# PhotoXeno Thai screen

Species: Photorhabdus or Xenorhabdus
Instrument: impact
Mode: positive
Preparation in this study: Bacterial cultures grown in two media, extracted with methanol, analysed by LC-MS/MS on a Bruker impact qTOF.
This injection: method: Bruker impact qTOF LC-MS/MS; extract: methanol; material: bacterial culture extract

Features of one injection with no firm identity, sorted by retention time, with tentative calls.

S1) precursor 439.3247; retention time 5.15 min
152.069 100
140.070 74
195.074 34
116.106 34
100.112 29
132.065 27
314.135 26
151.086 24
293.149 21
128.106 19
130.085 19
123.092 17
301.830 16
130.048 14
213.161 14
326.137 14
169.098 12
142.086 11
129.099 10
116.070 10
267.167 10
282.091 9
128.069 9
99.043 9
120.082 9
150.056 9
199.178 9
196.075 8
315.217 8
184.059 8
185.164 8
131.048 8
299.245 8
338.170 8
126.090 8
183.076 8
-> Low-mass fragments fit 132.065 C5H10NO3+, 123.092 C7H11N2+, 116.070 C5H10NO2+, 100.112 C6H14N+. No confident formula. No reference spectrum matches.

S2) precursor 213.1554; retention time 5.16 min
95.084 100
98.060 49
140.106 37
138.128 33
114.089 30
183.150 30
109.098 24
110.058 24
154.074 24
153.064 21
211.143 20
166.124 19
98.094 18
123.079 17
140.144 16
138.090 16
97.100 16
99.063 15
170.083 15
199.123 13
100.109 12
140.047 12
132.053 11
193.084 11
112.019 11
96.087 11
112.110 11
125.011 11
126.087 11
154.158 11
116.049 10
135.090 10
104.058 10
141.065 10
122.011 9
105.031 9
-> Low-mass fragments fit 154.158 C10H20N+, 140.144 C9H18N+, 138.128 C9H16N+, 112.110 C7H14N+. No confident formula. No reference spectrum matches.

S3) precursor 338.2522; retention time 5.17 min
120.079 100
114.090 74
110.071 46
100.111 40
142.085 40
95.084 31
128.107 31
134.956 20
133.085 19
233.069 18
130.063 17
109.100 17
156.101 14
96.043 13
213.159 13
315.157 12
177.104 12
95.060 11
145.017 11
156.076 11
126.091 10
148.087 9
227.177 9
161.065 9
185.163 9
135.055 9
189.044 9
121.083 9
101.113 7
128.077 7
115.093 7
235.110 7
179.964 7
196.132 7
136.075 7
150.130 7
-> Low-mass fragments fit 100.111 C6H14N+. Ranked ion formulas (unconfirmed): C16H36NO6+ (74% of fragment height). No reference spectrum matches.

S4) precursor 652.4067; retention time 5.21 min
133.085 100 C6H13O3+
177.113 43 C8H17O4+
635.383 21 C28H59O15+ (loss of NH3)
652.411 20 precursor
221.139 12 C10H21O5+
339.258 11
331.081 10
636.386 10
326.244 9
175.096 9 C8H15O4+
265.163 6 C12H25O6+
104.051 5
351.186 5
227.084 5 C18H11+
131.070 5 C6H11O3+
309.191 4 C14H29O7+
453.348 4
637.394 4
340.257 4
213.160 4
134.090 3
156.101 3
339.760 3
129.101 3
-> Tentatively HO-PEG14-OH, OCCOCCOCCOCCOCCOCCOCCOCCOCCOCCOCCOCCOCCOCCO (C28H58O15, [M+NH4]+). Estimated probability 0.50.
Possible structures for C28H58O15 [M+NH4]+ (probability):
- HO-PEG14-OH, OCCOCCOCCOCCOCCOCCOCCOCCOCCOCCOCCOCCOCCOCCO 50%
- something else 50%

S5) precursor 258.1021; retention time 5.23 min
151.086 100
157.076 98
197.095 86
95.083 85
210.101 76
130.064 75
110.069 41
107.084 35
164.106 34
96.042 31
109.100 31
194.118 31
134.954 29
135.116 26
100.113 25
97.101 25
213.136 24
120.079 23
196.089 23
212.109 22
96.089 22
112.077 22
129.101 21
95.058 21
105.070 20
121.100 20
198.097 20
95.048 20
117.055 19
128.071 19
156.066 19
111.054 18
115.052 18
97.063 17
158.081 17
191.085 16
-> Low-mass fragments fit 100.113 C6H14N+, 97.101 C7H13+. No confident formula. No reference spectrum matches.

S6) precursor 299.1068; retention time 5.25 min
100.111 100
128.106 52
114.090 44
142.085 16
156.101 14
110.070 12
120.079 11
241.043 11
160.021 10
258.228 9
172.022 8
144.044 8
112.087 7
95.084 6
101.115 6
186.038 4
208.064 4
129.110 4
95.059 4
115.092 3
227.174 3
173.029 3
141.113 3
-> Low-mass fragments fit 100.111 C6H14N+. Ranked ion formulas (unconfirmed): C9H19N2O9+ (79% of fragment height). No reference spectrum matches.

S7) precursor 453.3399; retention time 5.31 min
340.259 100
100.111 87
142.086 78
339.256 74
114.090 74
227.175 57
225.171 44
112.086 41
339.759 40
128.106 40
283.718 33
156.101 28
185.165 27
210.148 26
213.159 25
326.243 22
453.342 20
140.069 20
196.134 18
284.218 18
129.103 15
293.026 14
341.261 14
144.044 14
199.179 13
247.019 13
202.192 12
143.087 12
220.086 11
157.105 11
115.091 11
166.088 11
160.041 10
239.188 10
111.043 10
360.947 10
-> Possibly a dimer of the ion at 227.175. Low-mass fragments fit 100.111 C6H14N+. No confident formula. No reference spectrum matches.

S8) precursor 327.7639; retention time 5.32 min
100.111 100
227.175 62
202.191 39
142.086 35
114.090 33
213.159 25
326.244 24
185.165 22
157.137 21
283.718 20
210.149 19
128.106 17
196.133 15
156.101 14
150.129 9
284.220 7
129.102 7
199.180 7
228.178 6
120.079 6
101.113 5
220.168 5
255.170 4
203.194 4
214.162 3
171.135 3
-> Low-mass fragments fit 100.111 C6H14N+. No confident formula. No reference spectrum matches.

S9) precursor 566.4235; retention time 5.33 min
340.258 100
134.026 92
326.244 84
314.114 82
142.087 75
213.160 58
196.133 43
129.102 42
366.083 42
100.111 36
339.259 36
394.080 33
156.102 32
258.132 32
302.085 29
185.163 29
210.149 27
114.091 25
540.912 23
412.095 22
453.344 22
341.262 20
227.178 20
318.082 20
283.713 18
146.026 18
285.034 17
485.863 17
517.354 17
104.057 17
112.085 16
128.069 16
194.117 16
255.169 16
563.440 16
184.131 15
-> Low-mass fragments fit 100.111 C6H14N+. No confident formula. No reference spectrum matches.

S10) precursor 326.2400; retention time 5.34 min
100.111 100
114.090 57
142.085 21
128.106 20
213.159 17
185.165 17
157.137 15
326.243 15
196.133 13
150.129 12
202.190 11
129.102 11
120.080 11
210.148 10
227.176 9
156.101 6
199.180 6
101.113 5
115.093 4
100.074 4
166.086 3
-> Low-mass fragments fit 100.111 C6H14N+. Ranked ion formulas (unconfirmed): C17H32N3O3+ (84% of fragment height). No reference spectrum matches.

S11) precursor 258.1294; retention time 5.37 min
152.106 100 C9H14NO+
194.117 78 C11H16NO2+ (loss of CH2O2 + H2O)
96.043 39 C5H6NO+
113.059 28 C6H9O2+
148.111 28 C10H14N+
110.059 25 C6H8NO+
166.122 20 C10H16NO+ (loss of C2H4O4)
111.043 20 C6H7O2+
212.128 19 C11H18NO3+ (loss of CH2O2)
129.054 18 C6H9O3+
128.070 17 C6H10NO2+
112.050 11
95.048 9 C6H7O+
195.121 8
153.110 7
112.075 6 C6H10NO+
130.086 5 C6H12NO2+
149.114 5
140.106 4 C8H14NO+
176.108 4 C11H14NO+ (loss of CH6O4)
124.111 4
134.096 4
133.088 3
168.138 3
95.085 3
-> C12H20NO5+; most likely C12H19NO5 as [M+H]+. No structure assigned. Estimated probability 0.73.

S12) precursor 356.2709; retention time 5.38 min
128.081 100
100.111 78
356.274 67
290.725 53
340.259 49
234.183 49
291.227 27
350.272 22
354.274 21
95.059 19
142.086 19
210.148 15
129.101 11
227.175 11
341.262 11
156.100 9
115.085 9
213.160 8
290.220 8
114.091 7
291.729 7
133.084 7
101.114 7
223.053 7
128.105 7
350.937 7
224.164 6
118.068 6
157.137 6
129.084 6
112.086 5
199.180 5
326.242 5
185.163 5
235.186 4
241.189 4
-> Low-mass fragments fit 115.085 C5H11N2O+, 100.111 C6H14N+. No confident formula. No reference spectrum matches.

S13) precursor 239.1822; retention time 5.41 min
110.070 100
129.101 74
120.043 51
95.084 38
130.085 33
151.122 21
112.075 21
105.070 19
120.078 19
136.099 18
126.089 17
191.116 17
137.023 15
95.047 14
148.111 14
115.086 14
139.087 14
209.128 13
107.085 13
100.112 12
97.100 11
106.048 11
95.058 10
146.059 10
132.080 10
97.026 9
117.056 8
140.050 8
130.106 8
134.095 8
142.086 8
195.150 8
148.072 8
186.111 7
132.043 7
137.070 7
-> Low-mass fragments fit 115.086 C5H11N2O+, 100.112 C6H14N+, 97.100 C7H13+. No confident formula. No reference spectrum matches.

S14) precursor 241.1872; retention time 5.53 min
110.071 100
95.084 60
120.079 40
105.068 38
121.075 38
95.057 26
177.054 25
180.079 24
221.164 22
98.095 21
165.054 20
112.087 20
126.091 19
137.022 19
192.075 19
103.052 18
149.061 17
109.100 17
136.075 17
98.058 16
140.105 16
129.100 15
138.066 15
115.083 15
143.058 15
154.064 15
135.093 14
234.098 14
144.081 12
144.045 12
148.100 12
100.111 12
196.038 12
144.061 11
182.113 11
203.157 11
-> Neutral losses: C3H9N to 182.113. Low-mass fragments fit 100.111 C6H14N+, 98.095 C6H12N+. No confident formula. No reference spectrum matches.

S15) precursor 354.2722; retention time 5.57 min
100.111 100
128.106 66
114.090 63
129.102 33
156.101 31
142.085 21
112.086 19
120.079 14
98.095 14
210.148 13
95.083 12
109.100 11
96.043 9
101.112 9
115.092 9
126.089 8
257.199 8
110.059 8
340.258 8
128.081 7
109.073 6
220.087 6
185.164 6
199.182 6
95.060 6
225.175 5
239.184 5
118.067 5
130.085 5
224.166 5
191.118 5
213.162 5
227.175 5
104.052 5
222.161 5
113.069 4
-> Low-mass fragments fit 100.111 C6H14N+, 98.095 C6H12N+. Ranked ion formulas (unconfirmed): C19H36N3O3+ (93% of fragment height). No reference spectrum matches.

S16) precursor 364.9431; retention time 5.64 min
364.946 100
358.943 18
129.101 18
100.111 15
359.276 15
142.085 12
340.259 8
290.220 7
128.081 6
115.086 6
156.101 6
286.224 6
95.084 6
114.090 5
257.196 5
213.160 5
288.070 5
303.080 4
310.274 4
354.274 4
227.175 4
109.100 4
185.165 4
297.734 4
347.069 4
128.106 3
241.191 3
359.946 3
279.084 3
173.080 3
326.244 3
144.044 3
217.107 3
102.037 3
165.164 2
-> Low-mass fragments fit 115.086 C5H11N2O+, 100.111 C6H14N+. No confident formula. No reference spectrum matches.
